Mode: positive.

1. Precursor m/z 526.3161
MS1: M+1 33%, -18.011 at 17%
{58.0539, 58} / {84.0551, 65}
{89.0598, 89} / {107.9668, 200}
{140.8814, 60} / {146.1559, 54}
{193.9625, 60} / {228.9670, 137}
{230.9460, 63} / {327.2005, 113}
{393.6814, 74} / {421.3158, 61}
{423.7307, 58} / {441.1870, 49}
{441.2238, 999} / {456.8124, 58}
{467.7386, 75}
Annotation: Formula: undetermined. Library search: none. RT 16.6 min. Collision energy 23.

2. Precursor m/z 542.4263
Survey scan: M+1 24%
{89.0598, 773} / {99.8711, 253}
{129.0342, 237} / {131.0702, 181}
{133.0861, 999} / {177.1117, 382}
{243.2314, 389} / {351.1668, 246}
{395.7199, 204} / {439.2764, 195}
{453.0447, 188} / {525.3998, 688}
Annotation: Losses from the precursor: NH3 to 525.3998. Tentatively CCCCCCCCCCCOCCOCCOCCOCCOCCOCCOCCOCCO or a related isomer (C27H56O9, [M+NH4]+). Likely class: Organooxygen compounds. RT 16.6 min. Collision energy 23.
Possible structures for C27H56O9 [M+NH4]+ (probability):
- CCCCCCCCCCCOCCOCCOCCOCCOCCOCCOCCOCCO 0.47
- other 0.53

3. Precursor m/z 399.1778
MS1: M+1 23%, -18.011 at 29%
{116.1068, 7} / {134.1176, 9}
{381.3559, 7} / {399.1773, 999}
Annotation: Ion formula probably C21H28NaO6+. This ion alone may not settle the call. RT 16.6 min. Collision energy 23.

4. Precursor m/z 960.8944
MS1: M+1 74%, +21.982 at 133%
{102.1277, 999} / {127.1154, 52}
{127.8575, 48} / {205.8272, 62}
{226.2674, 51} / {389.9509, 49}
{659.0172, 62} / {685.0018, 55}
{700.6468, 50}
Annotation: Ion formula probably C61H118NO6+. Likely class: Glycerolipids. RT 16.6 min. Collision energy 23.

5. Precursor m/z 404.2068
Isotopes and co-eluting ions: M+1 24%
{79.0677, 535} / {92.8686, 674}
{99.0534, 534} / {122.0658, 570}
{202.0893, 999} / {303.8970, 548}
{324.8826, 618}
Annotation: Ion formula probably C22H30NO6+. This scan alone may not settle the call. Some main peaks are unassigned, so the spectrum may be mixed. RT 16.6 min. Collision energy 23.

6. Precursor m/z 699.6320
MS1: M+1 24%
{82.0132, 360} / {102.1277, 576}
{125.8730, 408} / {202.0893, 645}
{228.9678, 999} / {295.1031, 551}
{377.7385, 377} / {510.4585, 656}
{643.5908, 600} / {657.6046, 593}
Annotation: The ion is C42H84NO6+. The selected precursor is its M+1 isotope peak. RT 16.6 min. Collision energy 23.

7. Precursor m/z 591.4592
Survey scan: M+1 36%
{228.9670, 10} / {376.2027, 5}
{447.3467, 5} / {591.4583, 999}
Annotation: Ion formula probably C34H64NaO6+. This scan alone may not settle the call. RT 16.6 min. Collision energy 23.

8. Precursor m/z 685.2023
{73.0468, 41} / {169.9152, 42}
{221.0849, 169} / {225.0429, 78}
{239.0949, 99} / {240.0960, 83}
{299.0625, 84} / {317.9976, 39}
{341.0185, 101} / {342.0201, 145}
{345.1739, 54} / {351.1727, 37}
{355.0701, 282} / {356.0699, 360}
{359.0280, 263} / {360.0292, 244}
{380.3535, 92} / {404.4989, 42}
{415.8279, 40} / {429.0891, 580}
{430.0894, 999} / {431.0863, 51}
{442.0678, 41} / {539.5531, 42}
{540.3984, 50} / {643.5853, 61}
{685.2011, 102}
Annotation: Likely siloxane background ion. The spectrum may be mixed. RT 16.6 min. Collision energy 23.

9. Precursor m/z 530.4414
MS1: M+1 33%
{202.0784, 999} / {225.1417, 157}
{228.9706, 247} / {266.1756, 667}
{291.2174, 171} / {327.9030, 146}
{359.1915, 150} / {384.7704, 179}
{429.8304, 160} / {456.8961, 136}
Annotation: Ion formula probably C30H60NO6+. This scan alone may not settle the call. RT 16.7 min. Collision energy 23.

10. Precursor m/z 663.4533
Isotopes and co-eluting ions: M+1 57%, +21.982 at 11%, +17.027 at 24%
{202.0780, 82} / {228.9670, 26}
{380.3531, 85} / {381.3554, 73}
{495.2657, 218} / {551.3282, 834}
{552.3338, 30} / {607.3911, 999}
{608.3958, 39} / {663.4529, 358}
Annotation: Losses from the precursor: C4H8 to 607.3911. Likely Tris(2,4-di-tert-butylphenyl)phosphate, CC(C)(C)c1ccc(OP(=O)(Oc2ccc(C(C)(C)C)cc2C(C)(C)C)Oc2ccc(C(C)(C)C)cc2C(C)(C)C)c(C(C)(C)C)c1 (C42H63O4P, [M+H]+). Likely class: Organic phosphoric acids and derivatives. RT 16.7 min. Collision energy 23.
Possible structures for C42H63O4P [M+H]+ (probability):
- Tris(2,4-di-tert-butylphenyl)phosphate, CC(C)(C)c1ccc(OP(=O)(Oc2ccc(C(C)(C)C)cc2C(C)(C)C)Oc2ccc(C(C)(C)C)cc2C(C)(C)C)c(C(C)(C)C)c1 0.78
- other 0.22

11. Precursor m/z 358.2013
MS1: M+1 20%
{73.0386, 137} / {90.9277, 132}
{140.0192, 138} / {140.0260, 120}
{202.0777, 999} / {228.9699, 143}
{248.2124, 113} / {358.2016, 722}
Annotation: Ion formula probably C21H28NO4+. This ion alone may not settle the call. RT 16.7 min. Collision energy 23.

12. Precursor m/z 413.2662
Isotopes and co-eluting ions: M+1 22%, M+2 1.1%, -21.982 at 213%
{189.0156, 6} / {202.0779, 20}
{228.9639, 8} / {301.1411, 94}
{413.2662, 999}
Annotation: Tentatively Dioctyl Phthalate, CCCCCCCCOC(=O)c1ccccc1C(=O)OCCCCCCCC or a related isomer (C24H38O4, [M+Na]+). Likely class: Benzene and substituted derivatives. RT 16.7 min. Collision energy 23.
Possible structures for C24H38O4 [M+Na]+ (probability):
- Dioctyl Phthalate, CCCCCCCCOC(=O)c1ccccc1C(=O)OCCCCCCCC 0.43
- Diisooctyl phthalate, CC(C)CCCCCOC(=O)c1ccccc1C(=O)OCCCCCC(C)C 0.10
- CCCCCCC(C)OC(=O)c1ccccc1C(=O)OC(C)CCCCCC 0.03
- other 0.44

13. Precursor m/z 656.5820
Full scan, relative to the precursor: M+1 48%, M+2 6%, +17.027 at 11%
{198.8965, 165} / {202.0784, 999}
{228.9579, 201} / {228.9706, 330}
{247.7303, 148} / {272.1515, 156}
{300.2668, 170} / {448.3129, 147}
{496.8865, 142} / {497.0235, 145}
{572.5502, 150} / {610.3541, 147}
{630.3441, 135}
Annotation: Ion formula probably C39H78NO6+. This scan alone may not settle the call. Some main peaks are unassigned, so the spectrum may be mixed. RT 16.7 min. Collision energy 23.

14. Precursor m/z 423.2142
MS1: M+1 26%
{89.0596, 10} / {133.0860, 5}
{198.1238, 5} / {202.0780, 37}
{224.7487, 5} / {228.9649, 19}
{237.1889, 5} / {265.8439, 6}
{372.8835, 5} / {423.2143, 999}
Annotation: Formula: undetermined. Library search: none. RT 16.7 min. Collision energy 23.

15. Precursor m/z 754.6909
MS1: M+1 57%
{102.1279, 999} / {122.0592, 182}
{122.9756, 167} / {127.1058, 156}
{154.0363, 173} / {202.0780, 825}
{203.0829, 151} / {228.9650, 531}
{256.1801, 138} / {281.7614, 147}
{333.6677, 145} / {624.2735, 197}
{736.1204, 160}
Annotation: Ion formula probably C46H92NO6+. RT 16.7 min. Collision energy 23.

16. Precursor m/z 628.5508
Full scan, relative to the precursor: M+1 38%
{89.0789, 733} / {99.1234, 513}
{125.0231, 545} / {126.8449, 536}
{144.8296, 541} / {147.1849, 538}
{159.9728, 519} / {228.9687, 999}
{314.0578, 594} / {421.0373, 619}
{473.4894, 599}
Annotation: Ion formula probably C37H74NO6+. This scan alone may not settle the call. Some main peaks are unassigned, so the spectrum may be mixed. RT 16.7 min. Collision energy 23.

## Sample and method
Sample origin: Homo sapiens
Instrument: Thermo Orbitrap Exploris 240
Material: cultured fibroblast cells
Time: 48 hours post infection
Treatment: mock infection
Strain: HFF-hTERT fibroblasts
Sample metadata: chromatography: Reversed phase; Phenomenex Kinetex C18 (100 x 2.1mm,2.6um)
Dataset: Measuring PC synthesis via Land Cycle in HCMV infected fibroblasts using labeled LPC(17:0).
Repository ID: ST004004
